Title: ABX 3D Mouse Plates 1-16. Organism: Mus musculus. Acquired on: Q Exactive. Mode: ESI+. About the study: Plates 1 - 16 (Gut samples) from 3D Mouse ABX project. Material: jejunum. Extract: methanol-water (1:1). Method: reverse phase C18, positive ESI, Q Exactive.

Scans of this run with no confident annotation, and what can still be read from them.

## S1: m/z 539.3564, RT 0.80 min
strong (>30%): 226.155 [C11H20N3O2+] 136.076 [C8H10NO+] 129.102 110.071 [C5H8N3+] 72.081 [C4H10N+] 70.065 [C4H8N+]
medium (5-30%): 539.355 [C26H47N6O6+ precursor] 348.122 341.218 [C16H29N4O4+] 201.123 [C9H17N2O3+] 171.149 [C9H19N2O+] 156.077 [C6H10N3O2+] 130.106 124.087 [C6H10N3+] 102.055 [C4H8NO2+] 86.096 [C5H12N+] 84.081 [C5H10N+] 84.044 [C4H6NO+]
Annotation: Ion formula probably C26H47N6O6+. A better scan would help confirm this. Confidence 0.67.
Candidates for C26H46N6O6 [M+H]+, with the chance of each: CC(C)C(N)C(=O)NC(C(=O)N1CCCC1C(=O)NC(CCCCN)C(=O)N1CCCC1C(=O)O)C(C)C (in silico) (11%); none of these (89%)

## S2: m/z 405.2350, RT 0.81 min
strong (>30%): 86.097 [C5H12N+] 72.081 [C4H10N+]
medium (5-30%): 219.135 [C9H19N2O4+] 187.144 [C9H19N2O2+] 187.108 [C8H15N2O3+] 175.119 [C6H15N4O2+] 173.129 [C8H17N2O2+] 159.113 [C7H15N2O2+] 141.066 [C6H9N2O2+] 132.102 [C6H14NO2+] 129.102 116.071 [C5H10NO2+] 110.071 [C5H8N3+] 102.055 [C4H8NO2+] 84.081 [C5H10N+] 84.044 [C4H6NO+] 74.060 [C3H8NO+] 70.065 [C4H8N+]
Annotation: Ion formula probably C17H33N4O7+. Confidence 0.68.

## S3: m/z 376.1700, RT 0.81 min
strong (>30%): 279.133 [C14H19N2O4+] 86.097 [C5H12N+] 72.081 [C4H10N+] 70.065 [C4H8N+]
medium (5-30%): 244.092 226.082 [C9H12N3O4+] 217.082 [C8H13N2O5+] 216.098 [C8H14N3O4+] 201.124 [C9H17N2O3+] 199.070 181.061 [C8H9N2O3+] 132.102 [C6H14NO2+] 129.102 102.055 [C4H8NO2+] 88.039 [C3H6NO2+] 87.056 [C3H7N2O+] 84.081 [C5H10N+] 84.045 [C4H6NO+]
Annotation: Ion C15H26N3O8+, likely [M+H]+ of C15H25N3O8; structure open. Likely class: Polypeptides. Confidence 0.93.
Candidates for C15H25N3O8 [M+H]+, with the chance of each: Asp-Glu-Ile, CCC(C)C(NC(=O)C(CCC(=O)O)NC(=O)C(N)CC(=O)O)C(=O)O (12%); Asp-Glu-Leu, CC(C)CC(NC(=O)C(CCC(=O)O)NC(=O)C(N)CC(=O)O)C(=O)O (10%); Glu-Asp-Leu, CC(C)CC(NC(=O)C(CC(=O)O)NC(=O)C(N)CCC(=O)O)C(=O)O (3%); none of these (75%)

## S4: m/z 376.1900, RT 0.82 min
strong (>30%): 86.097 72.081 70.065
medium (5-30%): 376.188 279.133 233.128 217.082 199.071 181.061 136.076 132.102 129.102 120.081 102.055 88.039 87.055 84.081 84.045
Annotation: Candidate ion formulas, none certain: C16H30N3O5S+ (100% of fragment height). If right, neutral C16H29N3O5S, [M+H]+. Assuming C16H30N3O5S+: fragment formulas: 279.133 C14H19N2O4+, 233.128 C13H17N2O2+, 217.082 C8H13N2O5+, 199.071 C8H11N2O4+, 181.061 C8H9N2O3+, 136.076 C8H10NO+, 132.102 C6H14NO2+, 120.081 C8H10N+, 102.055 C4H8NO2+, 88.039 C3H6NO2+, 87.055 C3H7N2O+, 86.097 C5H12N+, 84.081 C5H10N+, 84.045 C4H6NO+, 72.081 C4H10N+, 70.065 C4H8N+.

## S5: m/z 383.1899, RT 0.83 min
strong (>30%): 383.190 [C15H28N4NaO6+ precursor] 270.106 [C9H17N3NaO5+] 252.073 [C9H13N2NaO5+•] 156.077 [C6H10N3O2+] 120.081 [C8H10N+] 110.071 [C5H8N3+] 70.065 [C4H8N+]
medium (5-30%): 234.062 226.080 [C7H13N3NaO4+] 215.140 [C10H19N2O3+] 173.129 [C8H17N2O2+] 162.078 136.076 [C8H10NO+] 121.084 86.096 [C5H12N+] 84.081 [C5H10N+] 84.045 [C4H6NO+] 72.081 [C4H10N+]
Annotation: Ion formula probably C15H28N4NaO6+. Confidence 0.69.

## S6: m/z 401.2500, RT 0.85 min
strong (>30%): 401.252 175.119 110.071 86.097 84.081 72.081 70.065
medium (5-30%): 211.144 183.149 158.092 155.081 145.097 143.118 129.103 127.087 116.071 101.071 74.060
Annotation: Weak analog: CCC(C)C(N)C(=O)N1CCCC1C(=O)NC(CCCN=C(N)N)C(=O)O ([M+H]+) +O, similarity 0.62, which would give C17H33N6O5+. Candidate ion formulas, none certain: C17H33N6O5+ (100% of fragment height). By mass alone: 158.092 C6H12N3O2+, 145.097 C6H13N2O2+, 143.118 C7H15N2O+, 127.087 C6H11N2O+, 116.071 C5H10NO2+, 110.071 C5H8N3+, 101.071 C4H9N2O+, 86.097 C5H12N+, 84.081 C5H10N+, 74.060 C3H8NO+, 72.081 C4H10N+, 70.065 C4H8N+.

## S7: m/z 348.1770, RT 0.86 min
strong (>30%): 217.082 [C8H13N2O5+] 189.087 [C7H13N2O4+] 171.076 [C7H11N2O3+] 132.102 [C6H14NO2+] 129.066 [C5H9N2O2+] 86.097 [C5H12N+] 84.044 [C4H6NO+] 74.060 [C3H8NO+] 72.081 [C4H10N+] 70.065 [C4H8N+]
medium (5-30%): 247.129 [C10H19N2O5+] 201.123 [C9H17N2O3+] 143.118 [C7H15N2O+] 129.102 110.071 [C5H8N3+] 102.055 [C4H8NO2+] 84.081 [C5H10N+] 60.045 [C2H6NO+]
Annotation: [M+H]+ of C14H25N3O7; a weak lead is Thr-Asp-Ile, CCC(C)C(NC(=O)C(CC(=O)O)NC(=O)C(N)C(C)O)C(=O)O or something close to it. Likely class: Polypeptides. Confidence 0.52.
Candidates for C14H25N3O7 [M+H]+, with the chance of each: Thr-Asp-Ile, CCC(C)C(NC(=O)C(CC(=O)O)NC(=O)C(N)C(C)O)C(=O)O (29%); Thr-Asp-Leu, CC(C)CC(NC(=O)C(CC(=O)O)NC(=O)C(N)C(C)O)C(=O)O (10%); none of these (61%)

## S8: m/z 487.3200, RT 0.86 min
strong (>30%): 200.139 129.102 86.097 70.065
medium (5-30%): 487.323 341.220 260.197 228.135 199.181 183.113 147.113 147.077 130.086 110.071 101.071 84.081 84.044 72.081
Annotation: By mass alone: 147.113 C6H15N2O2+, 147.077 C5H11N2O3+, 130.086 C6H12NO2+, 110.071 C5H8N3+, 101.071 C4H9N2O+, 86.097 C5H12N+, 84.081 C5H10N+, 84.044 C4H6NO+, 72.081 C4H10N+, 70.065 C4H8N+.
